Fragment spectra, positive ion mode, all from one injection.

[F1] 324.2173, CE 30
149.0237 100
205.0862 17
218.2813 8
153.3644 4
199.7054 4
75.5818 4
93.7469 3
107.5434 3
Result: Likely formula C18H26O4 ([M+NH4]+, ion C18H30NO4+). Class: Benzene and substituted derivatives. Observed at 93 s.
Ranked candidates for C18H26O4 [M+NH4]+: 1-O-butyl 2-O-hexyl benzene-1,2-dicarboxylate, CCCCCCOC(=O)c1ccccc1C(=O)OCCCC: 18%; something else: 82%
Peak formulas, by exact mass: 149.0237 = C8H5O3+ (C10H25NO lost)

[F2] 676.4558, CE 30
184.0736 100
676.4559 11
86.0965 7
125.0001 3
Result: Tentative composition C35H67NO9P+. Observed at 93 s.
Peak formulas, by exact mass: 676.4559 = precursor; 184.0736 = C5H15NO4P+; 86.0965 = C5H12N+

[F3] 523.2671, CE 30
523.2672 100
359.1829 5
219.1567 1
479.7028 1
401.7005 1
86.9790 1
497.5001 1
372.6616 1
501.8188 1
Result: Tentative composition C29H40NaO7+. This scan alone may not settle the call. Observed at 95 s.
Peak formulas, by exact mass: 523.2672 = precursor; 359.1829 = C19H28NaO5+ (C10H12O2 lost)

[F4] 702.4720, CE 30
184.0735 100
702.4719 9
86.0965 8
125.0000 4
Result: Tentative composition C37H69NO9P+. Observed at 96 s.
Peak formulas, by exact mass: 702.4719 = precursor; 184.0735 = C5H15NO4P+; 86.0965 = C5H12N+

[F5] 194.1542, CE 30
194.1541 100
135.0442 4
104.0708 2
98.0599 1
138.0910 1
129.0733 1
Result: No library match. No confident formula. Mass differences fit C4H8 to 138.0910. Low-mass fragments fit 98.0599 C5H8NO+. Observed at 98 s.

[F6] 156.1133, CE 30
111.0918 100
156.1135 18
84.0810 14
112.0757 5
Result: Likely formula C7H13N3O ([M+H]+, ion C7H14N3O+). Class: Carboxylic acids and derivatives. Observed at 99 s.
Peak formulas, by exact mass: 156.1135 = precursor; 112.0757 = C6H10NO+ (CH4N2 lost); 111.0918 = C6H11N2+ (CH3NO lost); 84.0810 = C5H10N+ (C2H4N2O lost)

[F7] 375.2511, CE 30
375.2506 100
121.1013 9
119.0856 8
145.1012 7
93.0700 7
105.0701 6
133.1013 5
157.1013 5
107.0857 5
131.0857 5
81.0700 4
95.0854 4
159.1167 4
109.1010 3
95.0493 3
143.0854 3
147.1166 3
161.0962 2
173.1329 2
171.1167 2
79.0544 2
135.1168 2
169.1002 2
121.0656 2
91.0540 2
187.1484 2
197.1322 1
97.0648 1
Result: Likely formula C21H36O4 ([M+Na]+, ion C21H36NaO4+). Observed at 100 s.
Peak formulas, by exact mass: 375.2506 = precursor; 197.1322 = C15H17+ (C6H19NaO4 lost); 187.1484 = C14H19+ (C7H17NaO4 lost); 173.1329 = C13H17+; 171.1167 = C13H15+; 161.0962 = C11H13O+; 159.1167 = C12H15+; 157.1013 = C12H13+; 147.1166 = C11H15+; 145.1012 = C11H13+; 143.0854 = C11H11+; 135.1168 = C10H15+; 133.1013 = C10H13+; 131.0857 = C10H11+; 121.0656 = C8H9O+; 119.0856 = C9H11+; 109.1010 = C8H13+; 107.0857 = C8H11+; 105.0701 = C8H9+; 97.0648 = C6H9O+; 95.0854 = C7H11+; 95.0493 = C6H7O+; 93.0700 = C7H9+; 91.0540 = C7H7+; 81.0700 = C6H9+; 79.0544 = C6H7+

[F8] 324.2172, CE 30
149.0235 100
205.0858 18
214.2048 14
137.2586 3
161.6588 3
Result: The ion is C18H30NO4+. Class: Benzene and substituted derivatives. Observed at 100 s.
Peak formulas, by exact mass: 149.0235 = C8H5O3+ (C10H25NO lost)

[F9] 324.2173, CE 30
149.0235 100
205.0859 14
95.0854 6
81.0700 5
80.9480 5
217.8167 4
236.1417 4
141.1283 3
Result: Likely formula C18H26O4 ([M+NH4]+, ion C18H30NO4+). Class: Benzene and substituted derivatives. Observed at 105 s.
Ranked candidates for C18H26O4 [M+NH4]+: 1-O-butyl 2-O-hexyl benzene-1,2-dicarboxylate, CCCCCCOC(=O)c1ccccc1C(=O)OCCCC: 12%; something else: 88%
Peak formulas, by exact mass: 149.0235 = C8H5O3+ (C10H25NO lost); 95.0854 = C7H11+; 81.0700 = C6H9+

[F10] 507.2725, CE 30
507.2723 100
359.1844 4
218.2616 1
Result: Tentative composition C29H40NaO6+. Observed at 106 s.
Ranked candidates for C29H40O6 [M+Na]+: CCCc1ccc(C2OC(C(O)CO)C3OC(c4ccc(CCC)cc4)OC(CCC)C3O2)cc1: 11%; something else: 89%
Peak formulas, by exact mass: 507.2723 = precursor; 359.1844 = C19H28NaO5+ (C10H12O lost)

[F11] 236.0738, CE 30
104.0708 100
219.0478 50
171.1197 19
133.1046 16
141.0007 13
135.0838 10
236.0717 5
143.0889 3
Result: Tentative composition C12H14NO2S+. This ion alone may not settle the call. Observed at 109 s.
Peak formulas, by exact mass: 236.0717 = precursor; 219.0478 = C12H11O2S+ (NH3 lost); 141.0007 = C6H5O2S+ (C6H9N lost)

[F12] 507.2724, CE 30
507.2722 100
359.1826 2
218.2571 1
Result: Tentative composition C29H40NaO6+. Observed at 109 s.
Ranked candidates for C29H40O6 [M+Na]+: CCCc1ccc(C2OC(C(O)CO)C3OC(c4ccc(CCC)cc4)OC(CCC)C3O2)cc1: 11%; something else: 89%
Peak formulas, by exact mass: 507.2722 = precursor; 359.1826 = C19H28NaO5+ (C10H12O lost)

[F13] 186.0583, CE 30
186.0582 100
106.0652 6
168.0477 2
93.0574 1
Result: Tentative composition C8H12NO2S+. This spectrum alone may not be enough to confirm it. Observed at 109 s.
Peak formulas, by exact mass: 186.0582 = precursor; 168.0477 = C8H10NOS+ (H2O lost); 106.0652 = C7H8N+ (CH4O2S lost); 93.0574 = C6H7N+•

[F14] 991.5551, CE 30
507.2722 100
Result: Tentatively CCCc1ccc(C2OC(C(O)CO)C3OC(c4ccc(CCC)cc4)OC(CCC)C3O2)cc1 or a related isomer (C29H40O6, [2M+Na]+). This ion alone may not settle the call. Observed at 113 s.
Peak formulas, by exact mass: 507.2722 = C29H40NaO6+

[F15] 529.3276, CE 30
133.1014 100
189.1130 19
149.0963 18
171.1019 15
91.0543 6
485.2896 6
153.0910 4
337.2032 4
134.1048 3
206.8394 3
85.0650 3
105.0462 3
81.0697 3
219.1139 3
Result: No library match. No confident formula. Low-mass fragments fit 171.1019 C9H15O3+, 149.0963 C10H13O+, 133.1014 C10H13+, 91.0543 C7H7+. Observed at 113 s.

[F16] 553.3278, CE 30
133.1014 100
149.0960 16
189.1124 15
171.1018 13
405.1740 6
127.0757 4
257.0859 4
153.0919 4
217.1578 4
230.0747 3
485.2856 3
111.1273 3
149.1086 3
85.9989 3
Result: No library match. No confident formula. Low-mass fragments fit 171.1018 C9H15O3+, 149.0960 C10H13O+, 133.1014 C10H13+. Observed at 114 s.

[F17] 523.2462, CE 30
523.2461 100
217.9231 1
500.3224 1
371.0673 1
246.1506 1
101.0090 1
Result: The ion is C29H40KO6+. This ion alone may not settle the call. Observed at 115 s.

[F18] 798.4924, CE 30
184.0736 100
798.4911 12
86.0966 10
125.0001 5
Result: Tentative composition C42H73NO11P+. Class: Glycerophospholipids. Observed at 117 s.
Peak formulas, by exact mass: 798.4911 = precursor; 184.0736 = C5H15NO4P+; 125.0001 = C2H6O4P+; 86.0966 = C5H12N+

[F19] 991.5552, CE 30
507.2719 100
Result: Likely CCCc1ccc(C2OC(C(O)CO)C3OC(c4ccc(CCC)cc4)OC(CCC)C3O2)cc1 (C29H40O6, [2M+Na]+). Class: Benzene and substituted derivatives. This ion alone may not settle the call. Observed at 118 s.
Peak formulas, by exact mass: 507.2719 = C29H40NaO6+

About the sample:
Organism or sample type: Arabidopsis thaliana
Instrument: Thermo Q Exactive HF hybrid Orbitrap
Material: plant tissue
Method: lipidomics, CSH C18, positive mode
Project: Arabidopsis Nit1 knockout metabolomics
